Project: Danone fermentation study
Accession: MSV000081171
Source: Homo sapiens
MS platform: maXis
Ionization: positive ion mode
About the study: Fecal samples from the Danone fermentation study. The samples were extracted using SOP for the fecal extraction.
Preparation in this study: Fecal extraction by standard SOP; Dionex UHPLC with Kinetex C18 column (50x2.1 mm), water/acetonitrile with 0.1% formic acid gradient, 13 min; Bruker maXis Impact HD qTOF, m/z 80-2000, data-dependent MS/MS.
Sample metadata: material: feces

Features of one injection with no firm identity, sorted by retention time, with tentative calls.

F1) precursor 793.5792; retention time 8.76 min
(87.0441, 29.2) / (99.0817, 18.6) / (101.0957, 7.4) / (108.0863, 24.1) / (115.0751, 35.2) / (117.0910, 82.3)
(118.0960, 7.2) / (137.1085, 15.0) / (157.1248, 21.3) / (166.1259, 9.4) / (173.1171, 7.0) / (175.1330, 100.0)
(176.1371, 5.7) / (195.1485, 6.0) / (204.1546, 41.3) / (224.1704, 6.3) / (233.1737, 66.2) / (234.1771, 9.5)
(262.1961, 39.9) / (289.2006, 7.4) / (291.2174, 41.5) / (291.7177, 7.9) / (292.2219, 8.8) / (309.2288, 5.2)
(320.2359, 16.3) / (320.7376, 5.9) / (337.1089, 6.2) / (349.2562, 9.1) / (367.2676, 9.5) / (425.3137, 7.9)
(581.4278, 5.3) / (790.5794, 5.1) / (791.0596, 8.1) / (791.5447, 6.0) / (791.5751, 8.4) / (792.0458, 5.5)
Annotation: By mass alone: 173.1171 C9H17O3+, 117.0910 C6H13O2+, 115.0751 C6H11O2+, 101.0957 C6H13O+, 87.0441 C4H7O2+.

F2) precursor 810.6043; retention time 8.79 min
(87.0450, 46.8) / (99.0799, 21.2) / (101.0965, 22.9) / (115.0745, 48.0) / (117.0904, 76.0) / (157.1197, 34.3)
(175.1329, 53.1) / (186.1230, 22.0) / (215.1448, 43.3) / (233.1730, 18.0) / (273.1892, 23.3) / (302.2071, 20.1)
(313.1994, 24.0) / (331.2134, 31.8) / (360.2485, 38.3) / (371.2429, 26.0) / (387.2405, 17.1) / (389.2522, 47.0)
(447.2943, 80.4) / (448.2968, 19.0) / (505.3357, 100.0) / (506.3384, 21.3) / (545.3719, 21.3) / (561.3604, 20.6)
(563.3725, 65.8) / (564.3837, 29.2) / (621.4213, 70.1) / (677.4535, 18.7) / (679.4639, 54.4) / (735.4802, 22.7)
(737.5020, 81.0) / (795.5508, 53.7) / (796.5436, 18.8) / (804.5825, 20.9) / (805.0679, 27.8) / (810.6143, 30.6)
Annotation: By mass alone: 101.0965 C6H13O+.

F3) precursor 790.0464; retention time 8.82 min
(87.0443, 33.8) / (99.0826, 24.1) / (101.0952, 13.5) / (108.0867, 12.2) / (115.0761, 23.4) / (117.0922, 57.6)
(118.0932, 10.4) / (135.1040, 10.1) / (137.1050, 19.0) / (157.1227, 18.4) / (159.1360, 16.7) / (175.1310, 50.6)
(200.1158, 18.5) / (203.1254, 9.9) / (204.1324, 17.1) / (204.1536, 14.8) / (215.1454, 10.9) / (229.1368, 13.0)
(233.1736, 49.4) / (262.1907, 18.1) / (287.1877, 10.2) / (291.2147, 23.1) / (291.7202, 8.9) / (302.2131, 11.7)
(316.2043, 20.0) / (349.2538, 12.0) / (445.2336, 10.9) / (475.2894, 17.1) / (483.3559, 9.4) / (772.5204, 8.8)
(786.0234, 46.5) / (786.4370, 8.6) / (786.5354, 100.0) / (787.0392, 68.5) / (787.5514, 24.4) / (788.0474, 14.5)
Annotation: By mass alone: 157.1227 C9H17O2+, 87.0443 C4H7O2+.

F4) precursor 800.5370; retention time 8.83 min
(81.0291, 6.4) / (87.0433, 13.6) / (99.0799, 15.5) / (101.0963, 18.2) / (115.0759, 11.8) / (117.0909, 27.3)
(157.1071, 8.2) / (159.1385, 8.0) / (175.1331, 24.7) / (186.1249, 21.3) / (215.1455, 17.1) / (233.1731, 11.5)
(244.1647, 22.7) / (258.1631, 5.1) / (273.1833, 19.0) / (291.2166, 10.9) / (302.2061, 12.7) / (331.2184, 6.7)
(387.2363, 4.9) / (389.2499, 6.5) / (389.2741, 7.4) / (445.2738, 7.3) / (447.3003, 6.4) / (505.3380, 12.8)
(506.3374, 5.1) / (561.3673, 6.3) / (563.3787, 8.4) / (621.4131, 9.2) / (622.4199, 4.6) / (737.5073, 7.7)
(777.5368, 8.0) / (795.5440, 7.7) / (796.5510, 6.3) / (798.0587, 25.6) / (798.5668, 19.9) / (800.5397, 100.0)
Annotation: By mass alone: 117.0909 C6H13O2+, 101.0963 C6H13O+, 87.0433 C4H7O2+.

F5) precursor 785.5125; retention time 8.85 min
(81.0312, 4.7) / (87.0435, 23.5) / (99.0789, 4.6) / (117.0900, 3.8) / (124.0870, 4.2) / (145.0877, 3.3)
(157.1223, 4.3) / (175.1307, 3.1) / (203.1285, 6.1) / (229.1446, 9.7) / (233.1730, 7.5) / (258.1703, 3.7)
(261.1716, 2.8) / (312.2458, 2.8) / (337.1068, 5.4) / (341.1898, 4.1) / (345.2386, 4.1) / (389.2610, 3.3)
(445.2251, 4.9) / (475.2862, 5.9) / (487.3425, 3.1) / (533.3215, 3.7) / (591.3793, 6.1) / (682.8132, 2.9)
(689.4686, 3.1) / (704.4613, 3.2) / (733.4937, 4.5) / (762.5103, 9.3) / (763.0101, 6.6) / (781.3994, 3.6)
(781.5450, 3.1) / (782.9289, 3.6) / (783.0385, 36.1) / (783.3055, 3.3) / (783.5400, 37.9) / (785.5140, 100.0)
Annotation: By mass alone: 157.1223 C9H17O2+, 87.0435 C4H7O2+.

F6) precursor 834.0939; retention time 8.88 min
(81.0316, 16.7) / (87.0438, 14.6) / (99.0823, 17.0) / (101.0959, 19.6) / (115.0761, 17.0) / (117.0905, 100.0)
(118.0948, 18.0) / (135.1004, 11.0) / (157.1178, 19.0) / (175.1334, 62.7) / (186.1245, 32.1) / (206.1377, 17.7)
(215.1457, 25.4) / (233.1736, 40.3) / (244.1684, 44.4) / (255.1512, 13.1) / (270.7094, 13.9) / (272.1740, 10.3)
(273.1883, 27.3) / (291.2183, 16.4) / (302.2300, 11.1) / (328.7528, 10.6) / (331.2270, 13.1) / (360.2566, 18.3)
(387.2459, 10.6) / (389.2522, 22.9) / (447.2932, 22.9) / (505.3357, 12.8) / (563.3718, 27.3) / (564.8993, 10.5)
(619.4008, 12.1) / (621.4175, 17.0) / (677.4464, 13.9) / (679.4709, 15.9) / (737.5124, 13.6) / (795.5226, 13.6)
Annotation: By mass alone: 117.0905 C6H13O2+, 101.0959 C6H13O+, 87.0438 C4H7O2+.

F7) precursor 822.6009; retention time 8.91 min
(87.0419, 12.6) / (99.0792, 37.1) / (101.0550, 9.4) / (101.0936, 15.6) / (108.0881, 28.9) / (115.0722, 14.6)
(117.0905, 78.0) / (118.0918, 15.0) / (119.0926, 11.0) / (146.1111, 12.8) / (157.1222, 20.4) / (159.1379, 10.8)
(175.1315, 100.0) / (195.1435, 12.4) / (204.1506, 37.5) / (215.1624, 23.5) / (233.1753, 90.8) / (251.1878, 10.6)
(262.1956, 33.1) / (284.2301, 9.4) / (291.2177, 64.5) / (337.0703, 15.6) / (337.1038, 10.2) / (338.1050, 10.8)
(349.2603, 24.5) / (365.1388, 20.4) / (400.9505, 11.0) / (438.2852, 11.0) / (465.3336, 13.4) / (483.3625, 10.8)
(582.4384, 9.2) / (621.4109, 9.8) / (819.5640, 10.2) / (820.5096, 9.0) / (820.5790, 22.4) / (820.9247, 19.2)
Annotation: By mass alone: 159.1379 C9H19O2+, 157.1222 C9H17O2+.

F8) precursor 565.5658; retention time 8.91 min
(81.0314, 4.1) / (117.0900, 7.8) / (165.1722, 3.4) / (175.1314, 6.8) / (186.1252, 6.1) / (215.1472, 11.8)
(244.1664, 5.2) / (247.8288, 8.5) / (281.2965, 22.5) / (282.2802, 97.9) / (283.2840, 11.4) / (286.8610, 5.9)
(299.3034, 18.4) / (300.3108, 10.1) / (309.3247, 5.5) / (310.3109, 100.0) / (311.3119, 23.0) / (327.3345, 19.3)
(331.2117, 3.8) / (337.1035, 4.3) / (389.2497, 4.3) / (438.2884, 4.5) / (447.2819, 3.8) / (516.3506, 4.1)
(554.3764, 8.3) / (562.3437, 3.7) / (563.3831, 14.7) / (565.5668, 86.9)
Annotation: The ion is C36H73N2O2+. A better scan would help confirm this.

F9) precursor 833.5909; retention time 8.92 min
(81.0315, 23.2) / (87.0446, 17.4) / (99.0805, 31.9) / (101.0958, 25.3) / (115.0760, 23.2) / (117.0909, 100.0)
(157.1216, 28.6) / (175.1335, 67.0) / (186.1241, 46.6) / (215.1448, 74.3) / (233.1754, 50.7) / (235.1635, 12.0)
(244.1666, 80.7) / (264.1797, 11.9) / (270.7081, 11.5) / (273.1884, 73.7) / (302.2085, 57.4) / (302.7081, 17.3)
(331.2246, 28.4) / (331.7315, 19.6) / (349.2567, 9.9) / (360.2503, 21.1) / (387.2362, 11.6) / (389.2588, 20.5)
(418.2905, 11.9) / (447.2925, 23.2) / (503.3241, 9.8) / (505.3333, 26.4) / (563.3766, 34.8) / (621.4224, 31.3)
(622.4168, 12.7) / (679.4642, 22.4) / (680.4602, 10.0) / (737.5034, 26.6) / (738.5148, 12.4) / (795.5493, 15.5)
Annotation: By mass alone: 117.0909 C6H13O2+, 101.0958 C6H13O+, 99.0805 C6H11O+, 87.0446 C4H7O2+.

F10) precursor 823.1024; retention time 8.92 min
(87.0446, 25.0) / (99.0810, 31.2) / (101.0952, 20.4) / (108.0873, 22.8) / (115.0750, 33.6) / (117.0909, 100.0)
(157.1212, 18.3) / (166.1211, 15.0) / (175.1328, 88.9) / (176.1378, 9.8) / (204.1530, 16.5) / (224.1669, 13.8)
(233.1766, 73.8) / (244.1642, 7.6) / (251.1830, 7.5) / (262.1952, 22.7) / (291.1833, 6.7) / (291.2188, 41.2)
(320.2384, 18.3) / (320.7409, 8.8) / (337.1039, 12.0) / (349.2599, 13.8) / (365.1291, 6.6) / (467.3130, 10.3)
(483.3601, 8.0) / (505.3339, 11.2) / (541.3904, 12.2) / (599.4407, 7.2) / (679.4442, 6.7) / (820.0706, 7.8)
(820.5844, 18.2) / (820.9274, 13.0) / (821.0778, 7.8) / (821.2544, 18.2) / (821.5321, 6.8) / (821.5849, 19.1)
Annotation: By mass alone: 117.0909 C6H13O2+, 115.0750 C6H11O2+, 99.0810 C6H11O+.

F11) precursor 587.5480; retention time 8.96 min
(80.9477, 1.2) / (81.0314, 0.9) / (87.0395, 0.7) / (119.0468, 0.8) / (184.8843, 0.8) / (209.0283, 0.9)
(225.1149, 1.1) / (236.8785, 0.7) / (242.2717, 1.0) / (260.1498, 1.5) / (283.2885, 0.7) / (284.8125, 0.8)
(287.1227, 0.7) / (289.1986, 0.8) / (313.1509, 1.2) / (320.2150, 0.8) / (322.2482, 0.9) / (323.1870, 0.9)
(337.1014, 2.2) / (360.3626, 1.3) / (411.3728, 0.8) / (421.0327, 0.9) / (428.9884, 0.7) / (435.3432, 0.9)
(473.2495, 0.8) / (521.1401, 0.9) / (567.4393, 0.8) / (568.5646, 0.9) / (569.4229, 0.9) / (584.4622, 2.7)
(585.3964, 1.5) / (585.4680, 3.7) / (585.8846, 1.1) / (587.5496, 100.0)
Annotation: Best ion formula, uncertain: C36H72N2NaO2+. This ion alone may not settle the call.

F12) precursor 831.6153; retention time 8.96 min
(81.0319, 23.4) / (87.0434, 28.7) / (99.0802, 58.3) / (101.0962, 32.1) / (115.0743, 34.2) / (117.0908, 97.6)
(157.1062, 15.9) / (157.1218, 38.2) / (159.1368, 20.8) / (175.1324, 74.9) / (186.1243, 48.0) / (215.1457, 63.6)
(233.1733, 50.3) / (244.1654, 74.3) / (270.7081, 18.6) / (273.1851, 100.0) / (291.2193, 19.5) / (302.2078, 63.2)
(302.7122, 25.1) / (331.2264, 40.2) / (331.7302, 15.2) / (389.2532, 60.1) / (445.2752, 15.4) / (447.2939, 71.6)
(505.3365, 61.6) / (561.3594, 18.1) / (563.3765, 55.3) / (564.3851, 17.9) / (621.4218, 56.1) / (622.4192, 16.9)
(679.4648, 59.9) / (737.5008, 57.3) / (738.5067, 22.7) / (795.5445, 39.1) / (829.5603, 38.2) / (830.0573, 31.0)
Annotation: By mass alone: 157.1218 C9H17O2+, 117.0908 C6H13O2+, 101.0962 C6H13O+, 99.0802 C6H11O+, 87.0434 C4H7O2+.

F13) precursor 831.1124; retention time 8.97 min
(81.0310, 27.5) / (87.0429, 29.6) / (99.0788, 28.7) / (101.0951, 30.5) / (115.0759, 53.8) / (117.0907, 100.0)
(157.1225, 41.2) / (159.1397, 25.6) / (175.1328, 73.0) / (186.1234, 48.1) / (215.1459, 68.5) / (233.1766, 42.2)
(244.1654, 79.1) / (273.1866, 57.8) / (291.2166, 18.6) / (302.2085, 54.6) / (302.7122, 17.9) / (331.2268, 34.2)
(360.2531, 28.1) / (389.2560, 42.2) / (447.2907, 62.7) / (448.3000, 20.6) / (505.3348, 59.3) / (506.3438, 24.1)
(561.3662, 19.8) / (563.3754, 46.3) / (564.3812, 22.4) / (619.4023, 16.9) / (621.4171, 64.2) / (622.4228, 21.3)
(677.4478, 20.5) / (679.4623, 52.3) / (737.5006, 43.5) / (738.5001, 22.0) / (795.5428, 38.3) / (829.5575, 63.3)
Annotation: By mass alone: 157.1225 C9H17O2+, 117.0907 C6H13O2+.

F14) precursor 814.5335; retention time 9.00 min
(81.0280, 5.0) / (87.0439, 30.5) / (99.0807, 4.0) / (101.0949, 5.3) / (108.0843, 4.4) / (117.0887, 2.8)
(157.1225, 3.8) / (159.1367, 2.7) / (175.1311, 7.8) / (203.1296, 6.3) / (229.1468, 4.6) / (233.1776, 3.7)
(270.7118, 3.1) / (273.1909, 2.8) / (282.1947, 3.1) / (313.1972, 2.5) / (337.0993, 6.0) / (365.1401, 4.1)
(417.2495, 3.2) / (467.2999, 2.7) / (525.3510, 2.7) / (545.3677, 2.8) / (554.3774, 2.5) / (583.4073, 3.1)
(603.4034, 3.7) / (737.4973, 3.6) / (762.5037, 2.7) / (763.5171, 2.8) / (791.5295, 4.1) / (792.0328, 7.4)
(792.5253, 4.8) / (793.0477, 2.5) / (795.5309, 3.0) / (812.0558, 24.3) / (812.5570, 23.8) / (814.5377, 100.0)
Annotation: By mass alone: 157.1225 C9H17O2+, 99.0807 C6H11O+, 87.0439 C4H7O2+.

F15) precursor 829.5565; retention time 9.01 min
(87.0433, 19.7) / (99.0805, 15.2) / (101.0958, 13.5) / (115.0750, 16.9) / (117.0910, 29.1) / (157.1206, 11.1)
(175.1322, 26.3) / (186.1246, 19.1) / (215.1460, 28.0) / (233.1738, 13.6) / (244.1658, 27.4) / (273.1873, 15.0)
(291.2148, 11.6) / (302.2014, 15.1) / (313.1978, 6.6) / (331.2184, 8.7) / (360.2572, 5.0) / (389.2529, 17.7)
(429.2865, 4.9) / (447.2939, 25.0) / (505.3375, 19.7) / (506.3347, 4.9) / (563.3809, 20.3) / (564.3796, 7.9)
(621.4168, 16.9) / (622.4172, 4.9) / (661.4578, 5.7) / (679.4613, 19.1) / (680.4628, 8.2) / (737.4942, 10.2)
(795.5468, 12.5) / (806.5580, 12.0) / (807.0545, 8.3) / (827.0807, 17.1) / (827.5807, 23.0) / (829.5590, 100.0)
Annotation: By mass alone: 117.0910 C6H13O2+, 115.0750 C6H11O2+, 101.0958 C6H13O+, 99.0805 C6H11O+, 87.0433 C4H7O2+.

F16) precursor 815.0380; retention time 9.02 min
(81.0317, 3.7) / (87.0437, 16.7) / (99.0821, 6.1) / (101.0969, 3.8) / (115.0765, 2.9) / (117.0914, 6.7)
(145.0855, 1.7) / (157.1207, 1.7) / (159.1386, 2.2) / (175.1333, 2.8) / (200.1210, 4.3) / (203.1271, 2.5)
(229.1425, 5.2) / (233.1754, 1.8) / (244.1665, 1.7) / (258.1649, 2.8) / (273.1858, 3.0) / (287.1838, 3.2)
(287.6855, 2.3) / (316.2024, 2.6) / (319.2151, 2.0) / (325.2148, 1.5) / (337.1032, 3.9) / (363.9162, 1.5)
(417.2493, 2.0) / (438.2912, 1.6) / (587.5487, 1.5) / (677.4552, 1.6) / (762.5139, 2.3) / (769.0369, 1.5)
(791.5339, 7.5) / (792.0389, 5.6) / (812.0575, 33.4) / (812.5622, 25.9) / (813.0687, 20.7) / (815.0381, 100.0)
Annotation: By mass alone: 145.0855 C7H13O3+, 117.0914 C6H13O2+, 87.0437 C4H7O2+.
